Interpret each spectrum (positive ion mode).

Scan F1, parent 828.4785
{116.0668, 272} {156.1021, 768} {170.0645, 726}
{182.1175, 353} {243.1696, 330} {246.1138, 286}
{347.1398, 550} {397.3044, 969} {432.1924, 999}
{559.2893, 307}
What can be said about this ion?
Best ion formula, uncertain: C42H70NO15+. Estimated probability 0.56. tR 277 s.
Chance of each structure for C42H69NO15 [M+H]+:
josamycin, COC1C(OC(C)=O)CC(=O)OC(C)CC=CC=CC(O)C(C)CC(CC=O)C1OC1OC(C)C(OC2CC(C)(O)C(OC(=O)CC(C)C)C(C)O2)C(N(C)C)C1O: 0.26
other: 0.74
Assigned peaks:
156.1021: C8H14NO2+
170.0645: C4H12NO6+
182.1175: C10H16NO2+
246.1138: C14H16NO3+
347.1398: C26H19O+
559.2893: C24H47O14+

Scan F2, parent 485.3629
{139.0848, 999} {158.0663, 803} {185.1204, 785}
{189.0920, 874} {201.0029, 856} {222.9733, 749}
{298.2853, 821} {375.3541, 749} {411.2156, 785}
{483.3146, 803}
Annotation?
Best ion formula, uncertain: C29H50NaO4+. This ion alone may not settle the call. tR 556 s.

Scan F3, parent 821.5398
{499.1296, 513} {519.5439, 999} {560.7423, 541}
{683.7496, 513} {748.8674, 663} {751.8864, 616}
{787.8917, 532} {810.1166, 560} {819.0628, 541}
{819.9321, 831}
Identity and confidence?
Best ion formula, uncertain: C45H83KO8P+. This ion alone may not settle the call. tR 672 s.

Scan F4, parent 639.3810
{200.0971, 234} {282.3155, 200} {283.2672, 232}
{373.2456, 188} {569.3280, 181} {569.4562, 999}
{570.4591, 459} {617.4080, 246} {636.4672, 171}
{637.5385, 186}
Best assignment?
Best ion formula, uncertain: C36H56NaO8+. A better scan would help confirm this. tR 664 s.

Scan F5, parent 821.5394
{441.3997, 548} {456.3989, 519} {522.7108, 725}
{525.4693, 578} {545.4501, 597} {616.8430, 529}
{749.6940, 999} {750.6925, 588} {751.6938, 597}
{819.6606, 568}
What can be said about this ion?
Best ion formula, uncertain: C45H83KO8P+. This ion alone may not settle the call. tR 671 s.

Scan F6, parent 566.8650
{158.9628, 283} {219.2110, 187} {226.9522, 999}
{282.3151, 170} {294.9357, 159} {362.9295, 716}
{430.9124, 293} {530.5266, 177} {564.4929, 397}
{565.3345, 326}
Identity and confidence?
Reads as inorganic or metal-containing ion. A better scan would help confirm this. Estimated probability 0.56. tR 703 s.

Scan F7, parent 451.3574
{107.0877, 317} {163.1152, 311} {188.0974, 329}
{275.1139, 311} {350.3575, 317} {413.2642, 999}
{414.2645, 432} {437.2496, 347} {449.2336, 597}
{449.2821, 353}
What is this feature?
Best ion formula, uncertain: C29H48NaO2+. This ion alone may not settle the call. tR 605 s.

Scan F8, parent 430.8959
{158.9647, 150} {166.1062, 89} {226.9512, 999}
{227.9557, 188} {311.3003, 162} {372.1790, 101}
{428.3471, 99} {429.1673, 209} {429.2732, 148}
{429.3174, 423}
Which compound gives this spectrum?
Reads as inorganic or metal-containing ion. A better scan would help confirm this. Estimated probability 0.76. tR 703 s.

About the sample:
Organism or sample type: Cyanobacteria
Instrument: maXis
Preparation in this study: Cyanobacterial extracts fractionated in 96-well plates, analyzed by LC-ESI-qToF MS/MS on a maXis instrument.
Study design: A library of chromatographic fractions from cyanobacteria collections was profiled by LC-MS/MS for molecular networking and natural product discovery. Runs are plate-well fractions plus DMSO and solvent blanks; no treatment comparison is designed.
Method: LC-ESI-qToF MS/MS, maXis
Title: Cyanobacteria
Accession: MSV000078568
